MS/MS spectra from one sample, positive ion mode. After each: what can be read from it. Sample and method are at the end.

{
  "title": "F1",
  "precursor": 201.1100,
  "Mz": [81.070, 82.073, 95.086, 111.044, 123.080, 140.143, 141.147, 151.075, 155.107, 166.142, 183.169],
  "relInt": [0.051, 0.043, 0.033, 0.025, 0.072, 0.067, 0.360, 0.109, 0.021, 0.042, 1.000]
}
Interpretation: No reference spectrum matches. No confident formula. Observed at 326 s.

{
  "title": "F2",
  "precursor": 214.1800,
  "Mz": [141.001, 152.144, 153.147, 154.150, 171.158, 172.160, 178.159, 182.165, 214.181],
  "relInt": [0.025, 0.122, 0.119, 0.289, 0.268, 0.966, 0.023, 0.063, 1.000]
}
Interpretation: Tentative composition C12H24NO2+. May be an in-source fragment. Much of the strong signal is not assigned to this ion. Observed at 329 s.

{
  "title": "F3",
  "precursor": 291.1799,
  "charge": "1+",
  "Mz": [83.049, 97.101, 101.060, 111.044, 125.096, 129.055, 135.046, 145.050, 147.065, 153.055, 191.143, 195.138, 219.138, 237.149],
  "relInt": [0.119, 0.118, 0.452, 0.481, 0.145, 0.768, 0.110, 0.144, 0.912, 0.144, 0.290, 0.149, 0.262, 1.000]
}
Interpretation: Ion C14H27O6+, likely [M+H]+ of C14H26O6; structure open. Likely class: Fatty Acyls. A better scan would help confirm this. (p = 0.91). Observed at 329 s.
Peak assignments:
83.049 = C5H7O+
97.101 = C7H13+
101.060 = C5H9O2+
111.044 = C6H7O2+
125.096 = C8H13O+
129.055 = C6H9O3+
145.050 = C6H9O4+
147.065 = C6H11O4+
153.055 = C8H9O3+
191.143 = C13H19O+
195.138 = C12H19O2+ (C2H8O4 lost)
219.138 = C14H19O2+ (H8O4 lost)
237.149 = C14H21O3+ (3 H2O lost)

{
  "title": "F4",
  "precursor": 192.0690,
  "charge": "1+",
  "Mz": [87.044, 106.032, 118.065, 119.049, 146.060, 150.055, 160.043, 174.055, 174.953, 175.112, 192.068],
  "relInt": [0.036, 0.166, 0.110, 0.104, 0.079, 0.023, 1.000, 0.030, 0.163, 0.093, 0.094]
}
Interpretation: Ion C7H14NO3S+, likely [M+H]+ of C7H13NO3S; structure open. (p = 0.73). Observed at 330 s.
Peak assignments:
106.032 = C3H8NOS+ (C4H6O2 lost)
160.043 = C6H10NO2S+ (CH4O lost)
192.068 = precursor

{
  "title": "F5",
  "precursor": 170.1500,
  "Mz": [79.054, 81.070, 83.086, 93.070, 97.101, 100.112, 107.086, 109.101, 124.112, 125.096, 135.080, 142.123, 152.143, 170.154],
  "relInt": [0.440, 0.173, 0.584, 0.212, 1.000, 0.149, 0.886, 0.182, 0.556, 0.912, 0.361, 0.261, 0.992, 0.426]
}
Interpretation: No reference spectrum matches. No confident formula. Observed at 331 s.

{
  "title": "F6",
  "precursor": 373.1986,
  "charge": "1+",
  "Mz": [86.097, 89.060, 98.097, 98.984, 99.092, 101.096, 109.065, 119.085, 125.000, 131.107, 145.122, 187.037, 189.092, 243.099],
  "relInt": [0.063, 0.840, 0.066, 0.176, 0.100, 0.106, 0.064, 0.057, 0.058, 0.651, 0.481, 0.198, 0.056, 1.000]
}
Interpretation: Ion C15H34O8P+, likely [M+H]+ of C15H33O8P; structure open. (p = 0.89). Observed at 335 s.
Possible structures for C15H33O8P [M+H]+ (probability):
CCCCOCCOCCOP(=O)(O)OCCOCCOCCC (in silico), p=0.10
none of these, p=0.90
Peak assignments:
89.060 = C4H9O2+
98.984 = H4O4P+
101.096 = C6H13O+
109.065 = C7H9O+
119.085 = C9H11+
125.000 = C2H6O4P+
131.107 = C7H15O2+
145.122 = C8H17O2+
187.037 = C4H12O6P+
189.092 = C12H13O2+
243.099 = C8H20O6P+

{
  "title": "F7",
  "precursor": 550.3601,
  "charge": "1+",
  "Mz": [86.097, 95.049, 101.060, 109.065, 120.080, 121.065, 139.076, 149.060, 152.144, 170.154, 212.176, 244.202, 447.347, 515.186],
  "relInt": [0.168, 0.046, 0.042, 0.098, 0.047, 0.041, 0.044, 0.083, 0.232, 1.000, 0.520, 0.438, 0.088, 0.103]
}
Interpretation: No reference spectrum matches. No confident formula. By mass alone: 170.154 C10H20NO+, 152.144 C10H18N+, 109.065 C7H9O+, 86.097 C5H12N+. Often a marker: 86.097 (leucine or isoleucine immonium); isomers are possible. Observed at 336 s.

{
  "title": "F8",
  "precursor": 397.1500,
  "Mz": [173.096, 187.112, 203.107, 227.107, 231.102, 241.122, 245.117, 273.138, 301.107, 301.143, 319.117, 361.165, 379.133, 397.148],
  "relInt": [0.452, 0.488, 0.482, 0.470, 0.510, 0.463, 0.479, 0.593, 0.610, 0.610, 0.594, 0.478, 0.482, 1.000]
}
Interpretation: Ion C19H25O9+, likely [M+H]+ of C19H24O9; structure open. (p = 0.90). Observed at 337 s.
Peak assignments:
173.096 = C12H13O+
187.112 = C13H15O+
203.107 = C13H15O2+
227.107 = C15H15O2+
231.102 = C14H15O3+
241.122 = C16H17O2+
245.117 = C15H17O3+
301.107 = C17H17O5+ (C2H8O4 lost)
301.143 = C18H21O4+ (CH4O5 lost)
319.117 = C17H19O6+ (C2H6O3 lost)
397.148 = precursor

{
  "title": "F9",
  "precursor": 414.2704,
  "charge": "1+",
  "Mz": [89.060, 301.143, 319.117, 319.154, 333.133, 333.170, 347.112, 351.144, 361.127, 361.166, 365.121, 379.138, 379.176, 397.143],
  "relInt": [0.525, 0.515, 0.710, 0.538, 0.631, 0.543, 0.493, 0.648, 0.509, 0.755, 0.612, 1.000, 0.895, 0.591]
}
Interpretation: Composition C18H40NO9+; not identified further. A better scan would help confirm this. Much of the strong signal is not assigned to this ion. Observed at 344 s.

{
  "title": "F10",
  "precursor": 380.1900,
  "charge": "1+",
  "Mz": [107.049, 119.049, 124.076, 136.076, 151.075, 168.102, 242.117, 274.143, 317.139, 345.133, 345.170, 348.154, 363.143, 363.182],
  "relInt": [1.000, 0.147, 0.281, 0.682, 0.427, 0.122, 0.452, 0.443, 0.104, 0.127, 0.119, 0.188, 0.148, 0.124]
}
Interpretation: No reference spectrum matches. Formula candidates: C20H30NO4S+, score 0.15. By mass alone: 168.102 C9H14NO2+, 151.075 C9H11O2+, 136.076 C8H10NO+, 124.076 C7H10NO+, 107.049 C7H7O+. Often a marker: 136.076 (tyrosine immonium); isomers are possible. Observed at 346 s.

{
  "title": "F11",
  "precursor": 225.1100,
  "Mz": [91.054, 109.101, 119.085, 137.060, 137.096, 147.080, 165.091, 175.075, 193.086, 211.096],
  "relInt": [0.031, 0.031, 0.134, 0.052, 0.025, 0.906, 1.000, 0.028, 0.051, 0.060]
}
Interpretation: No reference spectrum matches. Formula candidates: C10H18NaO4+, score 0.15. By mass alone: 147.080 C10H11O+. Observed at 347 s.

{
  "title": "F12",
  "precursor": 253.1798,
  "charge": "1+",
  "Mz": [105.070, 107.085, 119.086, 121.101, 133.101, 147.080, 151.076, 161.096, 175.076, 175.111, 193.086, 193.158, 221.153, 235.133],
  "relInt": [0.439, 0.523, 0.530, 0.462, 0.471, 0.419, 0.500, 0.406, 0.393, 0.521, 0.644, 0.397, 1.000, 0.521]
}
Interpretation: Ion C15H25O3+, likely [M+H]+ of C15H24O3; structure open. (p = 0.87). Observed at 348 s.
Peak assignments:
105.070 = C8H9+
107.085 = C8H11+
119.086 = C9H11+
121.101 = C9H13+
133.101 = C10H13+
151.076 = C9H11O2+
175.111 = C12H15O+ (C3H10O2 lost)
193.158 = C13H21O+ (C2H4O2 lost)
221.153 = C14H21O2+ (CH4O lost)

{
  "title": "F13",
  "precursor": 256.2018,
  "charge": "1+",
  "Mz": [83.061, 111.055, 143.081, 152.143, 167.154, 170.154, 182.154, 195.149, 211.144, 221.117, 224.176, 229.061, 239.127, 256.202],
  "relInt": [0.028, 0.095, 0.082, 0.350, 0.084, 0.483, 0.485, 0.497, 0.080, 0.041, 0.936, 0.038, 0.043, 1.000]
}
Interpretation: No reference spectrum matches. Formula candidates: C13H26N3O2+, score 0.48. Neutral losses: CH4O to 224.176. By mass alone: 170.154 C10H20NO+, 167.154 C10H19N2+, 152.143 C10H18N+, 143.081 C6H11N2O2+, 111.055 C5H7N2O+. Observed at 349 s.

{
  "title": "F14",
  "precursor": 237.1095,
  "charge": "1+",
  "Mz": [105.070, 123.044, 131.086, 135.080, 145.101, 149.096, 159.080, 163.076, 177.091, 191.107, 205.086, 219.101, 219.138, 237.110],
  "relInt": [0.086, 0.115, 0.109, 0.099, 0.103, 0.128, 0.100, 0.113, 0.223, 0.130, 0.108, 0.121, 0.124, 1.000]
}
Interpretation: Tentative composition C11H18NaO4+. Another ion of the same compound would help confirm this. (p = 0.77). Observed at 353 s.
Peak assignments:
105.070 = C8H9+
123.044 = C7H7O2+
131.086 = C10H11+
135.080 = C9H11O+
145.101 = C11H13+ (H5NaO4 lost)
149.096 = C10H13O+ (CH5NaO3 lost)
159.080 = C11H11O+ (H7NaO3 lost)
163.076 = C10H11O2+ (CH7NaO2 lost)
177.091 = C11H13O2+ (H5NaO2 lost)
237.110 = precursor

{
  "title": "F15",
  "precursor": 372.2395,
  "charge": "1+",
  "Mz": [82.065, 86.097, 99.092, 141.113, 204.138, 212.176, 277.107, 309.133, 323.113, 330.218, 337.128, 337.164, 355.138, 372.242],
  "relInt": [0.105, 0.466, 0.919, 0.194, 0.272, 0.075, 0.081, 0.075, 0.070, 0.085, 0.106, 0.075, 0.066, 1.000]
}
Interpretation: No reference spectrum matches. Formula candidates: C20H30N5O2+, score 0.27. By mass alone: 141.113 C6H13N4+, 99.092 C5H11N2+, 86.097 C5H12N+, 82.065 C5H8N+. Often a marker: 86.097 (leucine or isoleucine immonium); isomers are possible. Observed at 354 s.

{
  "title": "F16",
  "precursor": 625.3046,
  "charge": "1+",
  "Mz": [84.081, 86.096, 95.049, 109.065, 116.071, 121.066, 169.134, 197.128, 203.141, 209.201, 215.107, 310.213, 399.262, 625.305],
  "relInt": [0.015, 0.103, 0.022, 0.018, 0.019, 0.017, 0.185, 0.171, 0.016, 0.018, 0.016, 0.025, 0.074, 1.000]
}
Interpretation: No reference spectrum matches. No confident formula. By mass alone: 169.134 C9H17N2O+, 116.071 C5H10NO2+, 109.065 C7H9O+, 95.049 C6H7O+, 86.096 C5H12N+, 84.081 C5H10N+. Often a marker: 86.096 (leucine or isoleucine immonium); isomers are possible. Observed at 355 s.

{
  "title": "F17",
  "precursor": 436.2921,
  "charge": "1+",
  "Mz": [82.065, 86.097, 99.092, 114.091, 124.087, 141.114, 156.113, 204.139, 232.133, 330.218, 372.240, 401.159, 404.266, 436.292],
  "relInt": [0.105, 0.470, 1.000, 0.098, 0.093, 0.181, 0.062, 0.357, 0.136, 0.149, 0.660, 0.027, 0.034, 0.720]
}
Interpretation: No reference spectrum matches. Formula candidates: C22H38N5O4+, score 0.50. By mass alone: 156.113 C7H14N3O+, 141.114 C6H13N4+, 124.087 C6H10N3+, 114.091 C6H12NO+, 99.092 C5H11N2+, 86.097 C5H12N+, 82.065 C5H8N+. Often a marker: 86.097 (leucine or isoleucine immonium); isomers are possible. Observed at 356 s.

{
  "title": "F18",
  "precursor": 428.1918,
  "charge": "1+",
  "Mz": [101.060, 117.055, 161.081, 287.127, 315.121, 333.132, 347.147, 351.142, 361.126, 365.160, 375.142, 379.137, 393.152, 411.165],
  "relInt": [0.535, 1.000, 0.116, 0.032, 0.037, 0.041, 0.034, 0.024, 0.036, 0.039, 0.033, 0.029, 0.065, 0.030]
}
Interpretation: Ion C20H30NO9+, likely [M+NH4]+ of C20H26O9; structure open. A better scan would help confirm this. (p = 0.83). Observed at 356 s.
Peak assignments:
101.060 = C5H9O2+
117.055 = C5H9O3+
161.081 = C7H13O4+

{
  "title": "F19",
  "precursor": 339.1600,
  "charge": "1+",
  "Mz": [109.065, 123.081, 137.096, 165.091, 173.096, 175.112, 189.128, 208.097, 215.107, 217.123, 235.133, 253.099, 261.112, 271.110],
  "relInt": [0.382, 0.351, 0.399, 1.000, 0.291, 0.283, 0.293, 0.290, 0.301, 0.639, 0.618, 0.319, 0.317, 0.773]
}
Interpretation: Tentative composition C21H23O4+. May be an in-source fragment. (p = 0.53). Observed at 359 s.
Peak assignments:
109.065 = C7H9O+
123.081 = C8H11O+
137.096 = C9H13O+
165.091 = C10H13O2+
173.096 = C12H13O+
175.112 = C12H15O+
189.128 = C13H17O+
215.107 = C14H15O2+
217.123 = C14H17O2+
235.133 = C14H19O3+
261.112 = C15H17O4+ (C6H6 lost)

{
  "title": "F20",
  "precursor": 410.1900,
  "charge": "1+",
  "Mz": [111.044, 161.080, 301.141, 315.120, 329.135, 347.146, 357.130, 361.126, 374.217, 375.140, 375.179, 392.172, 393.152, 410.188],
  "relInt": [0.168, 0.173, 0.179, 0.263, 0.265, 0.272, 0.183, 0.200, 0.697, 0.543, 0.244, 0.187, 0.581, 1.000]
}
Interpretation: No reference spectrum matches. No confident formula. By mass alone: 111.044 C6H7O2+. Observed at 360 s.

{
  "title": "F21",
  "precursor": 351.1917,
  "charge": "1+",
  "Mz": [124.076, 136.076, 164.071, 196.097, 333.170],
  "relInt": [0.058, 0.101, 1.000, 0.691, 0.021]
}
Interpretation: Tentative composition C18H27N2O5+. (p = 0.75). Observed at 366 s.
Peak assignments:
124.076 = C7H10NO+
136.076 = C8H10NO+
164.071 = C9H10NO2+
196.097 = C10H14NO3+

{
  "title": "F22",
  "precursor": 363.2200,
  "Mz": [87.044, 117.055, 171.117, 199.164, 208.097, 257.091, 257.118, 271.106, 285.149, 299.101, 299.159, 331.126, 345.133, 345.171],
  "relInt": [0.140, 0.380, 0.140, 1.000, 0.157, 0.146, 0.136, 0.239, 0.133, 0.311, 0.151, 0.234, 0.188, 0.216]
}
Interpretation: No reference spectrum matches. No confident formula. By mass alone: 171.117 C13H15+, 117.055 C5H9O3+, 87.044 C4H7O2+. Observed at 368 s.

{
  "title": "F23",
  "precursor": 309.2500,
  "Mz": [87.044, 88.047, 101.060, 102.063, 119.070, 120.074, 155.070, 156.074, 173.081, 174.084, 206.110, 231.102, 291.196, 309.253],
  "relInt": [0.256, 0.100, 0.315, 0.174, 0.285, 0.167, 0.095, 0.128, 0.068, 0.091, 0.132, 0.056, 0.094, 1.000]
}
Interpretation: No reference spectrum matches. No confident formula. By mass alone: 101.060 C5H9O2+, 87.044 C4H7O2+. Observed at 373 s.

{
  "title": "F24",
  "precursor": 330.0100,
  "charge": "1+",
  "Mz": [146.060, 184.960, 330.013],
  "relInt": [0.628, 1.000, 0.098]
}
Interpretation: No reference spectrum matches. Formula candidates: C12H12NO6S2+, score 0.23. Observed at 376 s.

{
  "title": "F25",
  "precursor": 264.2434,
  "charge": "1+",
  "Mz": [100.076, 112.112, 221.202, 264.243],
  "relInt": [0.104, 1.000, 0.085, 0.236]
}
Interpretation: Tentative composition C16H30N3+. (p = 0.57). Observed at 377 s.
Peak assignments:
112.112 = C7H14N+
221.202 = C14H25N2+ (C2H5N lost)
264.243 = precursor

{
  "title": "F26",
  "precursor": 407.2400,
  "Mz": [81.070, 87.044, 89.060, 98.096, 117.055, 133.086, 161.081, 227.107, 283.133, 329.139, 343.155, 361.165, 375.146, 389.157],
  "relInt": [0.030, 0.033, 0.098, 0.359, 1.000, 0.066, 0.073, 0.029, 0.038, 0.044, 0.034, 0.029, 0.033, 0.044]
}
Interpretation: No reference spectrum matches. No confident formula. By mass alone: 161.081 C7H13O4+, 133.086 C6H13O3+, 117.055 C5H9O3+, 98.096 C6H12N+, 89.060 C4H9O2+. Observed at 378 s.

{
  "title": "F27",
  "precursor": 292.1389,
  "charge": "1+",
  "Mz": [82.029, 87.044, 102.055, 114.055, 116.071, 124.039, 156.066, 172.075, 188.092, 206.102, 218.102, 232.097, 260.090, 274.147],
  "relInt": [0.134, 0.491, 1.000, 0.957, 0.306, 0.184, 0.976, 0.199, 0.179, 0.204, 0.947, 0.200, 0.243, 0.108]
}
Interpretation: Ion C12H22NO7+, likely [M+H]+ of C12H21NO7; structure open. (p = 0.88). Observed at 382 s.
Peak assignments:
82.029 = C4H4NO+
87.044 = C4H7O2+
102.055 = C4H8NO2+
114.055 = C5H8NO2+
116.071 = C5H10NO2+
124.039 = C6H6NO2+
156.066 = C7H10NO3+
172.075 = C11H10NO+
188.092 = C8H14NO4+
206.102 = C8H16NO5+ (C4H6O2 lost)
218.102 = C9H16NO5+ (C3H6O2 lost)

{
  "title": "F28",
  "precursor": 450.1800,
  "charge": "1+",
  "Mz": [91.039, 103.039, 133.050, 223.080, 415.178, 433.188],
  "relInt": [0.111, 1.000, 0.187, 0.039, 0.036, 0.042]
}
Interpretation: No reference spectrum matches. Formula candidates: C19H34NO7P2+, score 0.37. By mass alone: 133.050 C5H9O4+, 103.039 C4H7O3+, 91.039 C3H7O3+. Observed at 384 s.

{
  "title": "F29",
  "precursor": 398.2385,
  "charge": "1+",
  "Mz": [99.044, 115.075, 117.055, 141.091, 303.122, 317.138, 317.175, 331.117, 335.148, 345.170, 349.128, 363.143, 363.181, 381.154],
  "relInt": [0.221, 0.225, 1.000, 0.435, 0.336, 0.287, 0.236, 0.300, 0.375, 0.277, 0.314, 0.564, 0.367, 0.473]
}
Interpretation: Ion C17H36NO9+, likely [M+NH4]+ of C17H32O9; structure open. Much of the strong signal is not assigned to this ion. Observed at 386 s.

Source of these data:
Source given for the study: environmental samples
MS platform: Q Exactive
Setting: coral reef, Moorea
Material: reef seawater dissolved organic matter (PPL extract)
Extract: solid-phase extraction (PPL)
Project: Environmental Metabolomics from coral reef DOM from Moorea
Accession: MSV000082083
